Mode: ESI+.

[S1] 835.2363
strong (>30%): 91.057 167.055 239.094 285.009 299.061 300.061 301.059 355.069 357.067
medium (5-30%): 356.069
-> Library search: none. Formula: undetermined. RT 13.9 min.

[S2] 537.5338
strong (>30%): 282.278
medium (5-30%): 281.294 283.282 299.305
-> [M+H]+ of C34H68N2O2; a weak lead is N-[2-(hexadecanoylamino)ethyl]hexadecanamide, CCCCCCCCCCCCCCCC(=O)NCCNC(=O)CCCCCCCCCCCCCCC or something close to it. Likely class: Fatty Acyls. RT 13.3 min.
Assigned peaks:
281.294: C18H37N2+
282.278: C18H36NO+
299.305: C18H39N2O+
Possible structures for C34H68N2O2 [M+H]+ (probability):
0.68 N-[2-(hexadecanoylamino)ethyl]hexadecanamide, CCCCCCCCCCCCCCCC(=O)NCCNC(=O)CCCCCCCCCCCCCCC
0.32 other

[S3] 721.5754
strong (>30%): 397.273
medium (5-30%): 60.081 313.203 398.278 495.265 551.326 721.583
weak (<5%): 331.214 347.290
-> Tentative composition C42H82NaO5S+. This ion alone may not settle the call. RT 13.9 min.
Assigned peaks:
397.273: C21H42NaO3S+
721.583: C42H82NaO5S+ (precursor)

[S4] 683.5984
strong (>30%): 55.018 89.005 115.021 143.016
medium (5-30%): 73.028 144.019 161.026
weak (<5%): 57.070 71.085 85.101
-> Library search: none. Tentative formulas, best first: C42H83O4S+ (79% of fragment height). Fragments with one fitting formula: 73.028 C3H5O2+, 55.018 C3H3O+. RT 13.5 min.

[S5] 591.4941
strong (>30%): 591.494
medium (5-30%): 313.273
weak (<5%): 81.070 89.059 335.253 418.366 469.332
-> Tentative composition C35H68NaO5+. RT 13.8 min.
Assigned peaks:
81.070: C6H9+
313.273: C19H37O3+
591.494: C35H68NaO5+ (precursor)

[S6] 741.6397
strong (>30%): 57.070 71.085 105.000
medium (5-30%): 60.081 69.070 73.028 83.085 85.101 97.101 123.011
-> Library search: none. Formula: undetermined. Fragments with one fitting formula: 97.101 C7H13+, 85.101 C6H13+, 83.085 C6H11+, 73.028 C3H5O2+, 71.085 C5H11+, 69.070 C5H9+, 60.081 C3H10N+, 57.070 C4H9+. RT 13.7 min.

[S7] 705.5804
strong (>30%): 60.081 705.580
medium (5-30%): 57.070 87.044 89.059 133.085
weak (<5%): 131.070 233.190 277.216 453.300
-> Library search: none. Formula: undetermined. Fragments with one fitting formula: 133.085 C6H13O3+, 131.070 C6H11O3+, 89.059 C4H9O2+, 87.044 C4H7O2+, 60.081 C3H10N+, 57.070 C4H9+. RT 13.6 min.

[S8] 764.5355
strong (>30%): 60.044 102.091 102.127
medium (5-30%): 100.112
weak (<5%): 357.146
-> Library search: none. Formula: undetermined. Fragments with one fitting formula: 102.127 C6H16N+, 102.091 C5H12NO+, 100.112 C6H14N+, 60.044 C2H6NO+. RT 14.0 min.

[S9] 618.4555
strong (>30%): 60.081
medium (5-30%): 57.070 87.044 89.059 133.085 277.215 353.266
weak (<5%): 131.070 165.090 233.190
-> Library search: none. Tentative formulas, best first: C33H64NO9+ (94% of fragment height). Assuming C33H64NO9+: fragment formulas: 277.215 C18H29O2+, 87.044 C4H7O2+, 57.070 C4H9+. RT 13.4 min.

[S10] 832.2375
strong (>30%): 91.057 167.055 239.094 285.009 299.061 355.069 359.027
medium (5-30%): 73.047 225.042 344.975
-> Likely siloxane background ion. RT 13.9 min.

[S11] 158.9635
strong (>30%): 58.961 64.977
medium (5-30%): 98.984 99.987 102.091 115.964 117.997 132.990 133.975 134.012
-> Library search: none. Formula: undetermined. RT 13.6 min.

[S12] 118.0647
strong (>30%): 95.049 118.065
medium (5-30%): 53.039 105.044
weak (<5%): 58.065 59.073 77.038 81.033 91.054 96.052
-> Tentative composition C8H8N+. RT 13.7 min.

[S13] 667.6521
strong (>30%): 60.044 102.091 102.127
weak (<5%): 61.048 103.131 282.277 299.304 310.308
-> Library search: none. Tentative formulas, best first: C42H87N2OS+ (71% of fragment height). Fragments with one fitting formula: 102.127 C6H16N+, 102.091 C5H12NO+, 60.044 C2H6NO+. RT 14.0 min.

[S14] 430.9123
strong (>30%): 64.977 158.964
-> Likely inorganic or metal-containing ion. RT 13.8 min.

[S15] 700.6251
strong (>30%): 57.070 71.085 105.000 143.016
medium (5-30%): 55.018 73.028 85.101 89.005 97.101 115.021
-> Tentative composition C42H86NO4S+. RT 14.2 min.
Assigned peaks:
55.018: C3H3O+
57.070: C4H9+
71.085: C5H11+
73.028: C3H5O2+
85.101: C6H13+
89.005: C3H5OS+
97.101: C7H13+
105.000: C3H5O2S+
115.021: C5H7OS+
143.016: C6H7O2S+
Possible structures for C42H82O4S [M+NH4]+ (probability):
0.22 octadecyl 3-(3-octadecoxy-3-oxopropyl)sulfanylpropanoate, CCCCCCCCCCCCCCCCCCOC(=O)CCSCCC(=O)OCCCCCCCCCCCCCCCCCC
0.07 CC(C)CCCCCCCCCCCCCCCOC(=O)CCSCCC(=O)OCCCCCCCCCCCCCCCC(C)C
0.05 CCCCCCCCC(CCCCCCCC)COC(=O)CCSCCC(=O)OCC(CCCCCCCC)CCCCCCCC
0.03 CCCCCCCCCCC(CCCCCCCC)COC(=O)CCSCCC(=O)OCC(CCCCCC)CCCCCCCC
0.63 other

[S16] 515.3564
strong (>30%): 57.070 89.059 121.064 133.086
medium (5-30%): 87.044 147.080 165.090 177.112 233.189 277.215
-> Likely CC(C)(C)CC(C)(C)c1ccc(OCCOCCOCCOCCOCCOCCOCCO)cc1 (C28H50O8, [M+H]+). Likely class: Benzene and substituted derivatives. RT 13.6 min.
Assigned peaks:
57.070: C4H9+ from *C(C)(C)C
87.044: C4H7O2+
121.064: C8H9O+
147.080: C10H11O+
165.090: C10H13O2+
233.189: C16H25O+ from *CCOc1ccc(C(C)(C)CC(C)(C)C)cc1
277.215: C18H29O2+ from *CCOCCOc1ccc(C(C)(C)CC(C)(C)C)cc1
Possible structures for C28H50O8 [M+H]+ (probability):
0.72 CC(C)(C)CC(C)(C)c1ccc(OCCOCCOCCOCCOCCOCCOCCO)cc1
0.28 other

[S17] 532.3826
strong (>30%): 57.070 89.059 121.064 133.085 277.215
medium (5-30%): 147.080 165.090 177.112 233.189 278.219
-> Likely CC(C)(C)CC(C)(C)c1ccc(OCCOCCOCCOCCOCCOCCOCCO)cc1 (C28H50O8, [M+NH4]+). RT 13.4 min.
Assigned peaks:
57.070: C4H9+ from *C(C)(C)C
121.064: C8H9O+
147.080: C10H11O+
165.090: C10H13O2+
233.189: C16H25O+ from *CCOc1ccc(C(C)(C)CC(C)(C)C)cc1
277.215: C18H29O2+ from *CCOCCOc1ccc(C(C)(C)CC(C)(C)C)cc1
Possible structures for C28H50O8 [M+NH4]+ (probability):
0.78 CC(C)(C)CC(C)(C)c1ccc(OCCOCCOCCOCCOCCOCCOCCO)cc1
0.22 other

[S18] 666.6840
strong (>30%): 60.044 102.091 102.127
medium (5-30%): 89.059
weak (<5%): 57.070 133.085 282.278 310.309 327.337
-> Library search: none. Tentative formulas, best first: C42H88N3O2+ (83% of fragment height). Fragments with one fitting formula: 102.127 C6H16N+, 102.091 C5H12NO+, 89.059 C4H9O2+, 60.044 C2H6NO+. RT 14.1 min.

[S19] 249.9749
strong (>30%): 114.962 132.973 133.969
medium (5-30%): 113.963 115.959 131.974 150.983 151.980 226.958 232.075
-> Likely inorganic or metal-containing ion. RT 14.3 min.

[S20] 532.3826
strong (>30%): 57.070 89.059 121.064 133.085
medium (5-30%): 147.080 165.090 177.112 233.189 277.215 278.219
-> Likely CC(C)(C)CC(C)(C)c1ccc(OCCOCCOCCOCCOCCOCCOCCO)cc1 (C28H50O8, [M+NH4]+). Likely class: Benzene and substituted derivatives. RT 14.1 min.
Assigned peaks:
57.070: C4H9+ from *C(C)(C)C
121.064: C8H9O+
147.080: C10H11O+
165.090: C10H13O2+
233.189: C16H25O+ from *CCOc1ccc(C(C)(C)CC(C)(C)C)cc1
277.215: C18H29O2+ from *CCOCCOc1ccc(C(C)(C)CC(C)(C)C)cc1
Possible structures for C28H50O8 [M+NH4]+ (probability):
0.78 CC(C)(C)CC(C)(C)c1ccc(OCCOCCOCCOCCOCCOCCOCCO)cc1
0.22 other

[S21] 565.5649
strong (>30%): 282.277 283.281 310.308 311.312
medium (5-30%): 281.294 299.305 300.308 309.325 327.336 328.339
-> Likely N-[2-(hexadecanoylamino)ethyl]octadecanamide, CCCCCCCCCCCCCCCCCC(=O)NCCNC(=O)CCCCCCCCCCCCCCC or a close isomer (C36H72N2O2, [M+H]+). RT 14.0 min.

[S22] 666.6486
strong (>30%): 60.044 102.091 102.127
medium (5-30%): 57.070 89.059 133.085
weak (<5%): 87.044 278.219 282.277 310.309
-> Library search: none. Formula: undetermined. Fragments with one fitting formula: 133.085 C6H13O3+, 102.127 C6H16N+, 102.091 C5H12NO+, 89.059 C4H9O2+, 60.044 C2H6NO+, 57.070 C4H9+. Often a marker: 89.059 (polyethylene glycol unit); isomers are possible. RT 14.2 min.

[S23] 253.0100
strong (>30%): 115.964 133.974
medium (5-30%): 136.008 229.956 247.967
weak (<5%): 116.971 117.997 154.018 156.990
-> Likely inorganic or metal-containing ion. RT 13.9 min.

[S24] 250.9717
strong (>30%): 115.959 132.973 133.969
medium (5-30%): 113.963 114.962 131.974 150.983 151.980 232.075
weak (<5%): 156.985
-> Likely inorganic or metal-containing ion. RT 13.7 min.

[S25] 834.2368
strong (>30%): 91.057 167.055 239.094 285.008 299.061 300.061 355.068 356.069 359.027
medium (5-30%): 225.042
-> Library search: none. Formula: undetermined. RT 13.9 min.

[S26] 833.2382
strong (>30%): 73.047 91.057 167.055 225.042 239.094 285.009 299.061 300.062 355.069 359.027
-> Likely siloxane background ion. RT 13.9 min.

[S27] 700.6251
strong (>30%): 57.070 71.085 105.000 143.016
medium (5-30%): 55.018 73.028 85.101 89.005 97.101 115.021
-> Tentative composition C42H86NO4S+. RT 13.3 min.
Assigned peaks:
55.018: C3H3O+
57.070: C4H9+
71.085: C5H11+
73.028: C3H5O2+
85.101: C6H13+
89.005: C3H5OS+
97.101: C7H13+
105.000: C3H5O2S+
115.021: C5H7OS+
143.016: C6H7O2S+
Possible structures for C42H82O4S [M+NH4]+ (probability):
0.22 octadecyl 3-(3-octadecoxy-3-oxopropyl)sulfanylpropanoate, CCCCCCCCCCCCCCCCCCOC(=O)CCSCCC(=O)OCCCCCCCCCCCCCCCCCC
0.07 CC(C)CCCCCCCCCCCCCCCOC(=O)CCSCCC(=O)OCCCCCCCCCCCCCCCC(C)C
0.05 CCCCCCCCC(CCCCCCCC)COC(=O)CCSCCC(=O)OCC(CCCCCCCC)CCCCCCCC
0.03 CCCCCCCCCCC(CCCCCCCC)COC(=O)CCSCCC(=O)OCC(CCCCCC)CCCCCCCC
0.63 other

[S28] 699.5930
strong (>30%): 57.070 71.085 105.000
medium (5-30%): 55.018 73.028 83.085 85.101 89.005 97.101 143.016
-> Tentative composition C42H83O5S+. RT 13.3 min.
Assigned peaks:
55.018: C3H3O+
57.070: C4H9+
71.085: C5H11+
73.028: C3H5O2+
83.085: C6H11+
85.101: C6H13+
89.005: C3H5OS+
97.101: C7H13+
105.000: C3H5O2S+
143.016: C6H7O2S+

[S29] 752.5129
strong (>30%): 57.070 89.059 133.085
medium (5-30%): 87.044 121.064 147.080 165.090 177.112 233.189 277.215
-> Likely CC(C)(C)CC(C)(C)c1ccc(OCCOCCOCCOCCOCCOCCOCCOCCOCCOCCOCCOCCO)cc1 (C38H70O13, [M+NH4]+). Likely class: Benzene and substituted derivatives. RT 14.1 min.
Assigned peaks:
57.070: C4H9+ from *C(C)(C)C
87.044: C4H7O2+
89.059: C4H9O2+ from *CCOCCO
121.064: C8H9O+
133.085: C6H13O3+ from *CCOCCOCCO
147.080: C10H11O+
165.090: C10H13O2+
177.112: C8H17O4+ from *CCOCCOCCOCCO
233.189: C16H25O+ from *CCOc1ccc(C(C)(C)CC(C)(C)C)cc1
277.215: C18H29O2+ from *CCOCCOc1ccc(C(C)(C)CC(C)(C)C)cc1
Possible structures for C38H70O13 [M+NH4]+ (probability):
0.75 CC(C)(C)CC(C)(C)c1ccc(OCCOCCOCCOCCOCCOCCOCCOCCOCCOCCOCCOCCO)cc1
0.04 CCCCCCCCc1ccc(OCCOCCOCCOCCOCCOCCOCCOCCOCCOCCOCCOCCO)cc1
0.21 other

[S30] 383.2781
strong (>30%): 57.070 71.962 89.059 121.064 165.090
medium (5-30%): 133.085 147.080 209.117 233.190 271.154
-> Likely Triton X-45(n=4), CC(C)(C)CC(C)(C)c1ccc(OCCOCCOCCOCCO)cc1 (C22H38O5, [M+H]+). RT 13.6 min.
Assigned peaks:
57.070: C4H9+ from *C(C)(C)C
121.064: C8H9O+
147.080: C10H11O+
165.090: C10H13O2+
209.117: C12H17O3+
233.190: C16H25O+ from *CCOc1ccc(C(C)(C)CC(C)(C)C)cc1
271.154: C14H23O5+ from *c1ccc(OCCOCCOCCOCCO)cc1
Possible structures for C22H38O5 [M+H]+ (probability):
0.75 Triton X-45(n=4), CC(C)(C)CC(C)(C)c1ccc(OCCOCCOCCOCCO)cc1
0.25 other

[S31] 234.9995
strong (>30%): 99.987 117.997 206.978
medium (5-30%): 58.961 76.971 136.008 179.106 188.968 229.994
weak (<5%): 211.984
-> Likely inorganic or metal-containing ion. RT 13.9 min.

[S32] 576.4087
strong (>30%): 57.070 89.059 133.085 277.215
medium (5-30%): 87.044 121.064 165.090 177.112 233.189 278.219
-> Likely Anapoe-X-114, CC(C)(C)CC(C)(C)c1ccc(OCCOCCOCCOCCOCCOCCOCCOCCO)cc1 (C30H54O9, [M+NH4]+). Likely class: Benzene and substituted derivatives. RT 13.7 min.
Assigned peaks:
57.070: C4H9+ from *C(C)(C)C
87.044: C4H7O2+
89.059: C4H9O2+ from *CCOCCO
121.064: C8H9O+
133.085: C6H13O3+ from *CCOCCOCCO
165.090: C10H13O2+
177.112: C8H17O4+ from *CCOCCOCCOCCO
233.189: C16H25O+ from *CCOc1ccc(C(C)(C)CC(C)(C)C)cc1
277.215: C18H29O2+ from *CCOCCOc1ccc(C(C)(C)CC(C)(C)C)cc1
Possible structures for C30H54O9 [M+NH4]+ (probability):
0.72 Anapoe-X-114, CC(C)(C)CC(C)(C)c1ccc(OCCOCCOCCOCCOCCOCCOCCOCCO)cc1
0.28 other

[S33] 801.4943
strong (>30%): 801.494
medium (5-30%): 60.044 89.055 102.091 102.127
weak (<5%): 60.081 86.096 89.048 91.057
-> The ion is C40H74NaO14+. This ion alone may not settle the call. RT 13.9 min.

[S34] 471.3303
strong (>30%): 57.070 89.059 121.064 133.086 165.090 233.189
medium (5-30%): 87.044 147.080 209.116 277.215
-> Tentatively CC(C)(C)CC(C)(C)c1ccc(OCCOCCOCCOCCOCCOCCO)cc1 (C26H46O7, [M+H]+). RT 13.8 min.
Assigned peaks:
57.070: C4H9+
87.044: C4H7O2+
121.064: C8H9O+
147.080: C10H11O+
165.090: C10H13O2+
209.116: C12H17O3+
233.189: C16H25O+
277.215: C18H29O2+
Possible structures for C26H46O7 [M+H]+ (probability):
0.56 CC(C)(C)CC(C)(C)c1ccc(OCCOCCOCCOCCOCCOCCO)cc1
0.44 other

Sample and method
Sample origin: Staphylococcus aureus
Acquired on: Q Exactive Plus
Extract: trypsin digest in MeOH/H2O 1:1
Material: purified lipoprotein Lpl1 tryptic digest
Strain: SA113
Data set: Staphylococcus aureus lipopeptides
MassIVE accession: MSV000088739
